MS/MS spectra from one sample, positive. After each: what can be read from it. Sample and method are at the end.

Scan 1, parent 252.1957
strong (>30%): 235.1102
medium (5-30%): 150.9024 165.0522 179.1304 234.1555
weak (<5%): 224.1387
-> Best ion formula, uncertain: C15H26NO2+. Much of the strong signal is not assigned to this ion. tR 790 s.

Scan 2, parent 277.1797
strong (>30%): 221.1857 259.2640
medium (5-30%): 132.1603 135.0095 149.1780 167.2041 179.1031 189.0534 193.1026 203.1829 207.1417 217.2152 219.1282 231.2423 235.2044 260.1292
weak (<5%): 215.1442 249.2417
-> Composition C17H25O3+; not identified further. A better scan would help confirm this. Much of the strong signal is not assigned to this ion. tR 792 s.

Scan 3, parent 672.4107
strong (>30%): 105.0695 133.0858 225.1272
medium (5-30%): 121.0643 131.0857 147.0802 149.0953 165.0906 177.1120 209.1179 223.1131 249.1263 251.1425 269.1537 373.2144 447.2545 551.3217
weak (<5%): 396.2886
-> C38H58NO9+; most likely C38H54O9 as [M+NH4]+. No structure assigned. Estimated probability 0.74. tR 825 s.
Peak assignments: 105.0695 C8H9+ | 121.0643 C8H9O+ | 131.0857 C10H11+ | 147.0802 C10H11O+ | 149.0953 C10H13O+ | 165.0906 C10H13O2+ | 209.1179 C12H17O3+ | 225.1272 C16H17O+ | 249.1263 C18H17O+ | 251.1425 C18H19O+ | 269.1537 C18H21O2+ | 396.2886 C26H38NO2+ | 551.3217 C30H47O9+
Candidates for C38H54O9 [M+NH4]+, with the chance of each: 15% CC(OCCOCCOCCOCCOCCOCCOCCOCCOc1ccc(C(C)c2ccccc2)cc1)c1ccccc1 (in silico) | 85% not listed

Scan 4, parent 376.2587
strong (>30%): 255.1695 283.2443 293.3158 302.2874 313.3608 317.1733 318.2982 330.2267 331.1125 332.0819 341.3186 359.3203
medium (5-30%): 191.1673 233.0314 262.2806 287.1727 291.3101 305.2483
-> Unknown. tR 828 s.

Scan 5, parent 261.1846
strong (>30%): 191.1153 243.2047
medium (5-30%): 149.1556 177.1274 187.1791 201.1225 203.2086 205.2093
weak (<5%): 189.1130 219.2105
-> Composition C17H25O2+; not identified further. A better scan would help confirm this. Much of the strong signal is not assigned to this ion. tR 862 s.

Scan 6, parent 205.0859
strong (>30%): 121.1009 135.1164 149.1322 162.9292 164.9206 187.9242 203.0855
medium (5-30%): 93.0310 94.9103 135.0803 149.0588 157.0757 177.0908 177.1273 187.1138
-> Best ion formula, uncertain: C12H13O3+. This spectrum alone may not be enough to confirm it. tR 864 s.

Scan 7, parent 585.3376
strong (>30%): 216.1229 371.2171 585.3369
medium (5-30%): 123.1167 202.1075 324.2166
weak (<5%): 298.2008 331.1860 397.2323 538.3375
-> Tentative formulas, best first: C29H49N2O10+, score 0.50. Low-mass fragments fit 123.1167 C9H15+. tR 866 s.

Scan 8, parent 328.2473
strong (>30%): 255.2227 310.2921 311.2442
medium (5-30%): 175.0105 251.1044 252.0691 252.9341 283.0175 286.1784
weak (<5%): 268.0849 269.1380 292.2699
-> Best ion formula, uncertain: C18H34NO4+. Much of the strong signal is not assigned to this ion. tR 887 s.

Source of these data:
Source: Homo sapiens
Acquired on: LTQ Orbitrap Velos
Material: primary lung fibroblasts
Time: 48 h
Method: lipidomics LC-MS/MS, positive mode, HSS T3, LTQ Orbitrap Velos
Treatment: icMERS-CoV infection
Project: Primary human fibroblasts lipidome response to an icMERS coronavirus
